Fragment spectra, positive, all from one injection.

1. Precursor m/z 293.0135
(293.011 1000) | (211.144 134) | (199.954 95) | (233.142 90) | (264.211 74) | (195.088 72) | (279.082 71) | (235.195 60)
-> The ion is C9H10N4NaO2S2+. Another ion of the same compound would help confirm this. Elutes at 2.5 min.

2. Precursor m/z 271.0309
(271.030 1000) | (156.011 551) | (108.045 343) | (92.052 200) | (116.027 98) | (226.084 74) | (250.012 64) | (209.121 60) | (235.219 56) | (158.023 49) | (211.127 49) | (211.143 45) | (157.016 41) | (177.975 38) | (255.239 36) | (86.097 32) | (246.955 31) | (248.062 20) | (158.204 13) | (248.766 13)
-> Likely sulfamethizole, Cc1nnc(NS(=O)(=O)c2ccc(N)cc2)s1 (C9H10N4O2S2, [M+H]+). Class: Benzene and substituted derivatives. Elutes at 2.5 min.
Structure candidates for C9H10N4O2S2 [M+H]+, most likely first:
- sulfamethizole, Cc1nnc(NS(=O)(=O)c2ccc(N)cc2)s1: 0.89
- not listed: 0.11
Peaks:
- 108.045 C6H6NO+ (loss of C3H5N3OS2)
- 116.027 C3H6N3S+ (loss of C6H5NO2S)
- 156.011 C6H6NO2S+ (loss of C3H5N3S)
- 177.975 C3H4N3O2S2+ (loss of C6H7N)
- 271.030 C9H11N4O2S2+ (precursor)

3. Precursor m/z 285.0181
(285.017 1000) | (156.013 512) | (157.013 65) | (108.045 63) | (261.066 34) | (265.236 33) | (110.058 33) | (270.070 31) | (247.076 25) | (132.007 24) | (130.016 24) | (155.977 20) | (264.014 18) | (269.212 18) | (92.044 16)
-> Likely Sulfachloropyridazine, Nc1ccc(S(=O)(=O)Nc2ccc(Cl)nn2)cc1 (C10H9ClN4O2S, [M+H]+). Class: Benzene and substituted derivatives. Elutes at 2.7 min.
Structure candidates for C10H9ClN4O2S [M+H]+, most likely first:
- Sulfachloropyridazine, Nc1ccc(S(=O)(=O)Nc2ccc(Cl)nn2)cc1: 0.87
- Sulfaclozine, Nc1ccc(S(=O)(=O)Nc2cncc(Cl)n2)cc1: 0.04
- not listed: 0.09
Peaks:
- 108.045 C6H6NO+ (loss of C4H4ClN3OS)
- 130.016 C4H5ClN3+ (loss of C6H5NO2S)
- 156.013 C6H6NO2S+ (loss of C4H4ClN3)
- 285.017 C10H10ClN4O2S+ (precursor)

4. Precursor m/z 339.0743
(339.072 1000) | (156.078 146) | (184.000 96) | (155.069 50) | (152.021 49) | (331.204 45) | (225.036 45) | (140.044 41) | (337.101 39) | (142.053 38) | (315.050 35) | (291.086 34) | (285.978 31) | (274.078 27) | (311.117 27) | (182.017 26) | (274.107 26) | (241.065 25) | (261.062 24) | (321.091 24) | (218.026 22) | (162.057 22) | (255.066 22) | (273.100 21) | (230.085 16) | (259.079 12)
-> Ion formula probably C13H15N4O5S+. A better scan would help confirm this. Elutes at 3.4 min.
Structure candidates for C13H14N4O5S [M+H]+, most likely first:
- COc1cc(NS(=O)(=O)c2ccc(NC=O)cc2)nc(OC)n1: 0.07
- COc1cc(OC)nc(NS(=O)(=O)c2ccc(NC=O)cc2)n1 (in silico): 0.07
- not listed: 0.86
Peaks:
- 140.044 C5H6N3O2+ (loss of C8H9NO3S)
- 218.026 C11H8NO2S+ (loss of C2H7N3O3)
- 241.065 C10H13N2O3S+ (loss of C3H2N2O2)
- 259.079 C12H11N4O3+ (loss of CH4O2S)
- 273.100 C13H13N4O3+ (loss of H2O2S)
- 339.072 C13H15N4O5S+ (precursor)

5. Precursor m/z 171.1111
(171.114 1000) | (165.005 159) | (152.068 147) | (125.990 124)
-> Ion formula probably C8H15N2O2+. May be an in-source fragment. Elutes at 4.0 min.

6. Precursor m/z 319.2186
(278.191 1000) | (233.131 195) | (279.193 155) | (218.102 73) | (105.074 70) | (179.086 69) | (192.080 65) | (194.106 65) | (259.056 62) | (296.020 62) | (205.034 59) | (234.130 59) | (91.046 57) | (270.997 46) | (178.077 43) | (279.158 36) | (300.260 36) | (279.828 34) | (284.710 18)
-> Ranked ion formulas (unconfirmed): C22H27N2+ 0.28. Elutes at 4.1 min.

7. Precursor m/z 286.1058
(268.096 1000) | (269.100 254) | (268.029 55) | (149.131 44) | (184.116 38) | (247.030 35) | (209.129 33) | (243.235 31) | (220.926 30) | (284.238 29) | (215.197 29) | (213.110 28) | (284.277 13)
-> Ion formula probably C16H16NO4+. A better scan would help confirm this. Elutes at 4.5 min.
Structure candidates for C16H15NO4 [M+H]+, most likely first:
- Coumarin 343, O=C(O)c1cc2cc3c4c(c2oc1=O)CCCN4CCC3: 0.11
- not listed: 0.89
Peaks:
- 268.096 C16H14NO3+ (loss of H2O)

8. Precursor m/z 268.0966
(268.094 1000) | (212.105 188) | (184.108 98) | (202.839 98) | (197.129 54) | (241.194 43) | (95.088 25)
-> Ion formula probably C16H14NO3+. Elutes at 4.6 min.

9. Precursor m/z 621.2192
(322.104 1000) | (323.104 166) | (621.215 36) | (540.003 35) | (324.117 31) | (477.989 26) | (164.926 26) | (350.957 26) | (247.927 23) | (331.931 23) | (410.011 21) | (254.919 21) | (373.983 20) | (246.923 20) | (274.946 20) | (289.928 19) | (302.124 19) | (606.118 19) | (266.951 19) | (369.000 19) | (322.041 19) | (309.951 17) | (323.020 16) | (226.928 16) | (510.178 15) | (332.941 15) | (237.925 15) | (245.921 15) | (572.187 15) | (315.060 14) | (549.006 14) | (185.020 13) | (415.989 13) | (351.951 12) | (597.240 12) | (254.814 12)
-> Ion formula probably C34H34N2NaO8+. Elutes at 4.6 min.

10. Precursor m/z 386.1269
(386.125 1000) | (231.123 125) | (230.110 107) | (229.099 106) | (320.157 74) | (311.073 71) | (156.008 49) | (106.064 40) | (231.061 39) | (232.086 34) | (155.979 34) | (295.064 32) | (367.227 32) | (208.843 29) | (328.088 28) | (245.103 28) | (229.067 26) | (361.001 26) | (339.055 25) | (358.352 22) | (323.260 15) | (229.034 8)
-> Ion formula probably C18H20N5O3S+. A better scan would help confirm this. Elutes at 4.8 min.
Peaks:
- 106.064 C7H8N+
- 231.123 C12H15N4O+ (loss of C6H5NO2S)
- 245.103 C12H13N4O2+ (loss of C6H7NOS)
- 295.064 C15H11N4OS+ (loss of C3H9NO2)
- 328.088 C15H14N5O2S+ (loss of C3H6O)
- 386.125 C18H20N5O3S+ (precursor)

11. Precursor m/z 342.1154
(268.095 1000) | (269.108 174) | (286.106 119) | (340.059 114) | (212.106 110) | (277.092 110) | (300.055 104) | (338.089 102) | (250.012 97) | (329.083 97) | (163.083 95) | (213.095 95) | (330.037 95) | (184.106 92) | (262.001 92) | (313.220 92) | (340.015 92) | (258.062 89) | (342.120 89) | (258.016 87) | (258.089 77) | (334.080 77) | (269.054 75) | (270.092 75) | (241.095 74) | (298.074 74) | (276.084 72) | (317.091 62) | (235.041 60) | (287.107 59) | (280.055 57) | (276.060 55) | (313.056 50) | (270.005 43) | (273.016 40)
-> Ranked ion formulas (unconfirmed): C15H20NO8+ 0.08. Elutes at 5.0 min.

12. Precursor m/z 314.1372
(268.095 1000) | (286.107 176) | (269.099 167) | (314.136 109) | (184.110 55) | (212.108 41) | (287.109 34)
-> [M+H]+ of C18H19NO4; best candidate, uncertain: Coumarin 314, CCOC(=O)c1cc2cc3c4c(c2oc1=O)CCCN4CCC3. Class: Coumarins and derivatives. Elutes at 5.1 min.
Structure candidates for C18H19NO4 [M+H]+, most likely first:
- Coumarin 314, CCOC(=O)c1cc2cc3c4c(c2oc1=O)CCCN4CCC3: 0.56
- not listed: 0.44
Peaks:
- 184.110 C13H14N+ (loss of C5H6O4)
- 212.108 C14H14NO+ (loss of C4H6O3)
- 268.095 C16H14NO3+ (loss of C2H6O)
- 286.107 C16H16NO4+ (loss of C2H4)
- 314.136 C18H20NO4+ (precursor)

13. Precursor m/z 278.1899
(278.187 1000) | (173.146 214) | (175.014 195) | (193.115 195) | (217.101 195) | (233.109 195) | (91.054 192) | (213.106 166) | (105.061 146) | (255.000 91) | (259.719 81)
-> Ion formula probably C20H24N+. A better scan would help confirm this. Some main peaks are unassigned, so the spectrum may be mixed. Elutes at 5.4 min.

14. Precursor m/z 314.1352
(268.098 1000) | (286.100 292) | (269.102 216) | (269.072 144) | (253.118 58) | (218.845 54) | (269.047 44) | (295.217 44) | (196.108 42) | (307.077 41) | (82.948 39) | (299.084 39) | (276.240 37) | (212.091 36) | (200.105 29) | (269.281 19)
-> [M+H]+ of C18H19NO4; best candidate, uncertain: Coumarin 314, CCOC(=O)c1cc2cc3c4c(c2oc1=O)CCCN4CCC3. Class: Coumarins and derivatives. A better scan would help confirm this. Elutes at 5.6 min.
Structure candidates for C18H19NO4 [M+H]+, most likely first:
- Coumarin 314, CCOC(=O)c1cc2cc3c4c(c2oc1=O)CCCN4CCC3: 0.66
- not listed: 0.34
Peaks:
- 268.098 C16H14NO3+ (loss of C2H6O)

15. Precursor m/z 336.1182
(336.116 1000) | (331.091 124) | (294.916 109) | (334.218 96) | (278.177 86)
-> The ion is C18H19NNaO4+. Another ion of the same compound would help confirm this. Elutes at 6.1 min.

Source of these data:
MS platform: maXis
Run type: pooled QC
Project: Staphylococcus healthy skin isolates
